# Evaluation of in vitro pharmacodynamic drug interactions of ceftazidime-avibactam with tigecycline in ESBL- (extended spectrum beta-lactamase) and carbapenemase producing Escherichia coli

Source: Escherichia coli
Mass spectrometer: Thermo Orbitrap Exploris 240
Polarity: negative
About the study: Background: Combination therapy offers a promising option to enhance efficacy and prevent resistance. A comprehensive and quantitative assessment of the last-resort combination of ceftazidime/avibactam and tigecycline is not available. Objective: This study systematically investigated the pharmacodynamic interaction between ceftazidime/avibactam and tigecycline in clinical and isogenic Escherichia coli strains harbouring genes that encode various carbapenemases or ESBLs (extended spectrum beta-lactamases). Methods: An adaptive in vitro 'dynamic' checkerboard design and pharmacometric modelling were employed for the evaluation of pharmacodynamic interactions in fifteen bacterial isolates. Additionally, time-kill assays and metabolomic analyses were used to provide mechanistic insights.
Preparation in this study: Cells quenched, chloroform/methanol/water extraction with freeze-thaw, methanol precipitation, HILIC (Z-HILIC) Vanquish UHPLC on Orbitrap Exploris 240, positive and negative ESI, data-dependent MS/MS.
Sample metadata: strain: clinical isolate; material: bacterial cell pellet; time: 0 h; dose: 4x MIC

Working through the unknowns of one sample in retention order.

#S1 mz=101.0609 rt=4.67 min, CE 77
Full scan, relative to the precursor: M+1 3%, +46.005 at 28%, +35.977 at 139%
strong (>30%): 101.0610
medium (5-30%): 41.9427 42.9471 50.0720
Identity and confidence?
Ion formula probably C5H9O2-.

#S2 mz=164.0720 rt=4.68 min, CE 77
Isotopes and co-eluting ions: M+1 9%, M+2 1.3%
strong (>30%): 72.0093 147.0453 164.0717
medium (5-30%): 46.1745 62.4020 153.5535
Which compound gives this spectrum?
C9H11NO2, seen as [M-H]-; assigned to Phenylalanine, NC(Cc1ccccc1)C(=O)O. Likely class: Carboxylic acids and derivatives. Estimated probability 0.97.
Fragment ions: m/z 164.0717 C9H10NO2- (precursor); m/z 147.0453 C9H7O2- (loss of NH3); m/z 72.0093 C2H2NO2- (loss of C7H8)
Candidates for C9H11NO2 [M-H]-, with the chance of each: 97% Phenylalanine, NC(Cc1ccccc1)C(=O)O; 3% not listed

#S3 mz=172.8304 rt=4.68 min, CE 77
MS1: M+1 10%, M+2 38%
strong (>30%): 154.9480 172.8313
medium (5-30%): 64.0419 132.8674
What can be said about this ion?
Reads as inorganic or metal-containing ion. A better scan would help confirm this. Estimated probability 0.78.

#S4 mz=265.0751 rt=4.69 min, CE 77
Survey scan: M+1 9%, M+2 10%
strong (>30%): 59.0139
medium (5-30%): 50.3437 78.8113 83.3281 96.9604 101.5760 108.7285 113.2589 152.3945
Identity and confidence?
Likely formula C10H18O6S ([M-H]-, ion C10H17O6S-). A better scan would help confirm this. Estimated probability 0.72.
Fragment ions: m/z 96.9604 HO4S-; m/z 59.0139 C2H3O2-

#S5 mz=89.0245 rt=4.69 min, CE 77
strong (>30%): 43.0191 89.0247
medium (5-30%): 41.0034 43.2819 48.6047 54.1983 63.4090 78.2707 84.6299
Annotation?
Composition C3H5O3-; not identified further.

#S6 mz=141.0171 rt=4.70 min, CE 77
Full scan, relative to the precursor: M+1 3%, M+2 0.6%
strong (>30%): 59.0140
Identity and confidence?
Ion formula probably C4H6NaO4-. This ion alone may not settle the call. Estimated probability 0.83.
Fragment ions: m/z 59.0140 C2H3O2- (loss of C2H3NaO2)

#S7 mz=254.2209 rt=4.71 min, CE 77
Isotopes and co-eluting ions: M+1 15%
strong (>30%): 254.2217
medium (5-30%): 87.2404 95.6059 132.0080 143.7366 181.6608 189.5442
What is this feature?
Composition C16H29O2-; not identified further. What was isolated is the M+1 isotope of that ion.

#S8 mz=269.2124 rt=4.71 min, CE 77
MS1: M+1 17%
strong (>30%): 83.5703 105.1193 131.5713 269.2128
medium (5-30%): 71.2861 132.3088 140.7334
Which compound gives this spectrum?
Ion formula probably C16H29O3-. A better scan would help confirm this.

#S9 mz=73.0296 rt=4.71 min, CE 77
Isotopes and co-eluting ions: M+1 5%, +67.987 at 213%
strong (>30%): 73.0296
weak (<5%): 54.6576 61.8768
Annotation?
Composition C3H5O2-; not identified further. A better scan would help confirm this.

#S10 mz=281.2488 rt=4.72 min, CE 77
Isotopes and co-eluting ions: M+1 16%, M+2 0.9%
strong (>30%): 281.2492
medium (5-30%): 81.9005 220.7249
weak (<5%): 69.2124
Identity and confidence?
Ion formula probably C18H33O2-. A better scan would help confirm this.

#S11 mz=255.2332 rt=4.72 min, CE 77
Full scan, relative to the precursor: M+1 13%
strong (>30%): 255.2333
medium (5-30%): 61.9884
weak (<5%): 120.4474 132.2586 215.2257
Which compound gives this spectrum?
Composition C16H31O2-; not identified further. A better scan would help confirm this.

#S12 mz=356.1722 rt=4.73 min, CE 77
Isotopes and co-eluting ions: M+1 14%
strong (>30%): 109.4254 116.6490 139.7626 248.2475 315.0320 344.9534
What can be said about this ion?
Ion formula probably C17H26NO7-. A better scan would help confirm this. Much of the strong signal is not assigned to this ion.

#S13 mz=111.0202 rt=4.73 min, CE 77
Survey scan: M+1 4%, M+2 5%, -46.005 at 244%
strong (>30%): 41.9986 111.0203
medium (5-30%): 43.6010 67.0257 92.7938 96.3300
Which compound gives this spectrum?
Composition C4H3N2O2-; not identified further. Estimated probability 0.99.
Fragment ions: m/z 111.0203 C4H3N2O2- (precursor); m/z 41.9986 CNO- (loss of C3H3NO)

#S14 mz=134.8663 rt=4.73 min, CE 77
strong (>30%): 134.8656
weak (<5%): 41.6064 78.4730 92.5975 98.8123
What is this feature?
Reads as inorganic or metal-containing ion. A better scan would help confirm this. Estimated probability 0.78.

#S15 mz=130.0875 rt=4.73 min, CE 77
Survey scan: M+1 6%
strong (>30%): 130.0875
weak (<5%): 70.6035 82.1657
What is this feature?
Composition C6H12NO2-; not identified further. A better scan would help confirm this.

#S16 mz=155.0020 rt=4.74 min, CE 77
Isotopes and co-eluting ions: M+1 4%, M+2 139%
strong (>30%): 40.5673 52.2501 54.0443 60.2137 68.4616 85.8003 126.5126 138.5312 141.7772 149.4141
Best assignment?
Ion formula probably C3H7O5S-. A better scan would help confirm this. Much of the strong signal is not assigned to this ion.

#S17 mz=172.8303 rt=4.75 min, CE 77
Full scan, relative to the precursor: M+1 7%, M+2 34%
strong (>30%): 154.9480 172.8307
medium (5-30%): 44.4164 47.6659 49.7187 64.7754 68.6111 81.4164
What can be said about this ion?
Reads as inorganic or metal-containing ion. A better scan would help confirm this. Estimated probability 0.78.

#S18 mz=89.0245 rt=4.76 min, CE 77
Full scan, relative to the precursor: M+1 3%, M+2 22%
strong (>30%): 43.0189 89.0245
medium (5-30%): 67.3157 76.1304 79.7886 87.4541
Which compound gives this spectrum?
Composition C3H5O3-; not identified further. A better scan would help confirm this.

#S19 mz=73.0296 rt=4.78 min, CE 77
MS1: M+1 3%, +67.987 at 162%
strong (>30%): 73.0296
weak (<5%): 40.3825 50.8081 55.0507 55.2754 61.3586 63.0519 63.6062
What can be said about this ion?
Composition C3H5O2-; not identified further. A better scan would help confirm this.

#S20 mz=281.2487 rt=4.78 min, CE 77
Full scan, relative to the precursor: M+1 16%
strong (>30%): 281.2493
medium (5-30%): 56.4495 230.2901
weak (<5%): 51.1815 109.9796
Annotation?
Composition C18H33O2-; not identified further. A better scan would help confirm this.

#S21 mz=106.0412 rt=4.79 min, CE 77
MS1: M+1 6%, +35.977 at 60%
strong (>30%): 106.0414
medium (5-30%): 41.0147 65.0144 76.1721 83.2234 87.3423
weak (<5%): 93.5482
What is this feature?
Likely formula C5H5N3 ([M-H]-, ion C5H4N3-). Estimated probability 0.90.
Fragment ions: m/z 106.0414 C5H4N3- (precursor); m/z 65.0144 C3HN2- (loss of C2H3N)
Candidates for C5H5N3 [M-H]-, with the chance of each: 11% 5-ethynyl-1H-imidazol-2-amine, C#Cc1cnc(N)[nH]1; 4% CC(CC#N)=NC#N (in silico); 85% not listed

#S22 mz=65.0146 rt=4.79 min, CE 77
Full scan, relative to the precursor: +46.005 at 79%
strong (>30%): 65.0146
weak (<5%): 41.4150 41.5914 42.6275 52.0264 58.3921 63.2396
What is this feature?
Ion formula probably C3HN2-. A better scan would help confirm this.
